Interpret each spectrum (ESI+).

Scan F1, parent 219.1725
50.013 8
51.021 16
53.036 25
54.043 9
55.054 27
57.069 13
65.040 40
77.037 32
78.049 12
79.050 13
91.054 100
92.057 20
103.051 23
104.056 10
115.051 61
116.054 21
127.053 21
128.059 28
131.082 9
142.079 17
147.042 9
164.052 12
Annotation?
Ion formula C15H23O+; adduct and structure open. A better scan would help confirm this. Some main peaks are unassigned, so the spectrum may be mixed. Retention time: 104 s.

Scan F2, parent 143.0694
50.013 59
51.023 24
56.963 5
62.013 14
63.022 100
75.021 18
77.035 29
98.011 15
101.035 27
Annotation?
C7H11O3+; most likely C7H10O3 as [M+H]+. No structure assigned. Retention time: 70 s.
Peak formulas, by exact mass: 63.022 C5H3+ (loss of C2H8O3); 51.023 C4H3+ (loss of C3H8O3)
Candidates for C7H10O3 [M+H]+, with the chance of each: 2,4,9-trioxatricyclo[3.3.1.13,7]decane, C1C2CC3OC1OC(C2)O3 (0.16); methyl 5-methoxypenta-2,4-dienoate, COC=CC=CC(=O)OC (0.05); 2,2,5-trimethyl-1,3-dioxin-4-one, CC1=COC(C)(C)OC1=O (0.04); not listed (0.75)

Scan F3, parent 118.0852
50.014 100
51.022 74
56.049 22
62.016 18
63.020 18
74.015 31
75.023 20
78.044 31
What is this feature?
Tentative composition C5H12NO2+. Retention time: 65 s.
Peak formulas, by exact mass: 56.049 C3H6N+ (loss of C2H6O2); 51.022 C4H3+ (loss of CH9NO2)

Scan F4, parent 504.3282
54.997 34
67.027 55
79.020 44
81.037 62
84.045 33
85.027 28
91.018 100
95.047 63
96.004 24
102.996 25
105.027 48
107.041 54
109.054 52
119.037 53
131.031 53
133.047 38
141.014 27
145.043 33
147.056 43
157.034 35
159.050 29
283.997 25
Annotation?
Tentative composition C29H46NO6+. A better scan would help confirm this. Some main peaks are unassigned, so the spectrum may be mixed. Retention time: 105 s.

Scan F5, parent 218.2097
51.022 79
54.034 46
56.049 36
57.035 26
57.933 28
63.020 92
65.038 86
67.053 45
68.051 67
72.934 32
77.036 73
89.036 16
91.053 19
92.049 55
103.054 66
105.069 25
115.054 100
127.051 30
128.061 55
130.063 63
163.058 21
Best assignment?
Tentative composition C12H28NO2+. A better scan would help confirm this. Retention time: 80 s.

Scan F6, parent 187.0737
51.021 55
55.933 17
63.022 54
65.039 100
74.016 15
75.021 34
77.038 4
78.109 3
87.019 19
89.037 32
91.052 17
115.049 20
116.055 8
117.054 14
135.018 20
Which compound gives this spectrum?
Candidate ion formulas, none certain: C12H11O2+ (59% of fragment height). Under C12H11O2+: fragments: 89.037 C7H5+, 77.038 C6H5+, 65.039 C5H5+, 63.022 C5H3+, 51.021 C4H3+. Retention time: 78 s.

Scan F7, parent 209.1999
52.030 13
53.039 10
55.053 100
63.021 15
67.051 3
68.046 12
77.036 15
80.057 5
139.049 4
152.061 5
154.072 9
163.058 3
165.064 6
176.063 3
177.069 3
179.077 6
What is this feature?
Ion formula C13H25N2+; adduct and structure open. A better scan would help confirm this. Retention time: 90 s.
Peak formulas, by exact mass: 63.021 C5H3+ (loss of C8H22N2); 55.053 C4H7+ (loss of C9H18N2); 53.039 C4H5+ (loss of C9H20N2)

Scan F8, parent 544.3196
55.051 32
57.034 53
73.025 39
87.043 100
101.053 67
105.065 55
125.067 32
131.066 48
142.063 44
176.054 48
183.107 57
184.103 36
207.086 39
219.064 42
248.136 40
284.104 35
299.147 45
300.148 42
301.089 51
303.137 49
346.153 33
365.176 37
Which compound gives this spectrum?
Low-mass fragments fit 87.043 C4H7O2+, 57.034 C3H5O+. Retention time: 104 s.

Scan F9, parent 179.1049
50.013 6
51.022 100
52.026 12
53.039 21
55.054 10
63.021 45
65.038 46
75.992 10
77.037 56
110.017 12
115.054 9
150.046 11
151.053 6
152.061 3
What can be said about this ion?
C11H15O2+; most likely C11H14O2 as [M+H]+. No structure assigned. A better scan would help confirm this. Retention time: 81 s.
Peak formulas, by exact mass: 115.054 C9H7+ (loss of C2H8O2); 65.038 C5H5+ (loss of C6H10O2); 55.054 C4H7+ (loss of C7H8O2); 53.039 C4H5+ (loss of C7H10O2); 51.022 C4H3+ (loss of C7H12O2)

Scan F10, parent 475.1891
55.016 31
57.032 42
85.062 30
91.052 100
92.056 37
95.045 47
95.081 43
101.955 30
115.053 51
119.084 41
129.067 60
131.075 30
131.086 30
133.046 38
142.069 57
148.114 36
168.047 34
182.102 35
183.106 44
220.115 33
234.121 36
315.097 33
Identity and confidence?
Low-mass fragments fit 131.086 C10H11+, 57.032 C3H5O+. Retention time: 103 s.

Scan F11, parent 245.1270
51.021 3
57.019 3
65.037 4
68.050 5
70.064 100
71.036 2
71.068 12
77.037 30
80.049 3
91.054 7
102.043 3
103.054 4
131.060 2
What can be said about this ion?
Tentatively cyclo(L-Phe-D-Pro), O=C1NC(Cc2ccccc2)C(=O)N2CCCC12 or a related isomer (C14H16N2O2, [M+H]+). Retention time: 71 s.
Peak formulas, by exact mass: 103.054 C8H7+ (loss of C6H10N2O2); 91.054 C7H7+ (loss of C7H10N2O2); 77.037 C6H5+ (loss of C8H12N2O2); 70.064 C4H8N+ (loss of C10H9NO2); 68.050 C4H6N+ (loss of C10H11NO2)
Candidates for C14H16N2O2 [M+H]+, with the chance of each: cyclo(L-Phe-D-Pro), O=C1NC(Cc2ccccc2)C(=O)N2CCCC12 (0.70); not listed (0.30)

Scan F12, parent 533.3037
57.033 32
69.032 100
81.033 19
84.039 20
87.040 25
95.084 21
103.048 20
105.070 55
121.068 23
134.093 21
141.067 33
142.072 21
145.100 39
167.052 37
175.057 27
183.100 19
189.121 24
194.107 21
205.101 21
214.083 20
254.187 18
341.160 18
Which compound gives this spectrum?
Low-mass fragments fit 105.070 C8H9+, 57.033 C3H5O+. Retention time: 103 s.

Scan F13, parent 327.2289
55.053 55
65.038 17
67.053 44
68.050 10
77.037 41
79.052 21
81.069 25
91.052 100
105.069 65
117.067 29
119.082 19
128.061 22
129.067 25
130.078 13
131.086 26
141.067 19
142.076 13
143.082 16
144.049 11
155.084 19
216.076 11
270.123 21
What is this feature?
C22H31O2+; most likely C22H30O2 as [M+H]+. No structure assigned. Retention time: 103 s.
Peak formulas, by exact mass: 155.084 C12H11+ (loss of C10H20O2); 131.086 C10H11+ (loss of C12H20O2); 105.069 C8H9+; 91.052 C7H7+; 81.069 C6H9+; 77.037 C6H5+; 67.053 C5H7+; 65.038 C5H5+; 55.053 C4H7+

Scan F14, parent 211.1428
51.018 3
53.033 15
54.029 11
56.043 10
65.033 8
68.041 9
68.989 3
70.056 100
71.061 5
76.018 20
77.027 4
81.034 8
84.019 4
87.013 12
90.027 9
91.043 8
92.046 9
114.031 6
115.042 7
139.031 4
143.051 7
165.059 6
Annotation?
Tentative composition C11H19N2O2+. A better scan would help confirm this. Some main peaks are unassigned, so the spectrum may be mixed. Retention time: 67 s.

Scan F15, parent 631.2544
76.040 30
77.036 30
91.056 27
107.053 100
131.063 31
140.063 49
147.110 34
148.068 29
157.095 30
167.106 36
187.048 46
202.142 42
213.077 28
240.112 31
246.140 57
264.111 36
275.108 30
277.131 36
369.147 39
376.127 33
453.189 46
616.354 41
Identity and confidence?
Low-mass fragments fit 76.040 C2H6NO2+. Retention time: 102 s.

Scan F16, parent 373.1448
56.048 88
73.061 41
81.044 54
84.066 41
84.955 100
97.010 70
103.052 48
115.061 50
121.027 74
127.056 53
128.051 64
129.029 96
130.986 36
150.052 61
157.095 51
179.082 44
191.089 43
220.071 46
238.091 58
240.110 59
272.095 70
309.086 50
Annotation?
Low-mass fragments fit 56.048 C3H6N+. Retention time: 70 s.

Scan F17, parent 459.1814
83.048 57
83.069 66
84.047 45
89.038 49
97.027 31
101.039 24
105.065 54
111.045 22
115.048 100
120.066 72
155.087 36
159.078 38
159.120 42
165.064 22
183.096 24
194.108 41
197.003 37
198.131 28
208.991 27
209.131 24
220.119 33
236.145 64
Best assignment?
Low-mass fragments fit 115.048 C4H7N2O2+, 111.045 C6H7O2+. Retention time: 84 s.

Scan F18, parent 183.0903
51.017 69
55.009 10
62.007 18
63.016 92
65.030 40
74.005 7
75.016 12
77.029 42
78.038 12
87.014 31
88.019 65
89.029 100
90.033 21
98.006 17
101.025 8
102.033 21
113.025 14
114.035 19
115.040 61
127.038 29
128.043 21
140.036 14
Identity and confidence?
Ion formula C12H11N2+; adduct and structure open. A better scan would help confirm this. Some main peaks are unassigned, so the spectrum may be mixed. Retention time: 67 s.

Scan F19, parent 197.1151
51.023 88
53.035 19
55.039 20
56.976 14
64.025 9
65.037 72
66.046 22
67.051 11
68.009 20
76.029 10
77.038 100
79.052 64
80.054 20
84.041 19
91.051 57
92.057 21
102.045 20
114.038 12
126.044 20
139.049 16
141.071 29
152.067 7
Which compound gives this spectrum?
Ion formula C11H17O3+; adduct and structure open. A better scan would help confirm this. Retention time: 81 s.

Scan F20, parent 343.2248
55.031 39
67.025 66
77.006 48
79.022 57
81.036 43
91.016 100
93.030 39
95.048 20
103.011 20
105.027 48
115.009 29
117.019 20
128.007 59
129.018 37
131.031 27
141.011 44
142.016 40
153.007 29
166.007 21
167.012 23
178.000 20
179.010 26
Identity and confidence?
Ion formula C22H31O3+; adduct and structure open. A better scan would help confirm this. Some main peaks are unassigned, so the spectrum may be mixed. Retention time: 95 s.

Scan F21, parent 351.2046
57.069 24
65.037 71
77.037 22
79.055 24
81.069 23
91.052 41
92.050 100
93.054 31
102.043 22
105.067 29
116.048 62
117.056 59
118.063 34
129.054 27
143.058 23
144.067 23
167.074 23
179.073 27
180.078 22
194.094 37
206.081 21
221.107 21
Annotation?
C22H27N2O2+; most likely C22H26N2O2 as [M+H]+. No structure assigned. Retention time: 107 s.
Peak formulas, by exact mass: 221.107 C15H13N2+ (loss of C7H14O2); 118.063 C8H8N+; 116.048 C8H6N+; 105.067 C3H9N2O2+; 92.050 C6H6N+; 91.052 C7H7+; 81.069 C6H9+; 79.055 C6H7+; 77.037 C6H5+; 65.037 C5H5+; 57.069 C4H9+

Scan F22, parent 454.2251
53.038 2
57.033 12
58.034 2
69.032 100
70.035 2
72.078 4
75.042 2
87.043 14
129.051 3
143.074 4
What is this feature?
Low-mass fragments fit 87.043 C4H7O2+, 57.033 C3H5O+. Retention time: 83 s.

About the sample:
Species: Antarctic bacteria
MS platform: Agilent QTOF
This injection: medium: CGA
Title: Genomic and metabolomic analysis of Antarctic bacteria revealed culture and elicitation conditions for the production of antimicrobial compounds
Keywords: Metabolome, Antarctic, Bacteria
Repository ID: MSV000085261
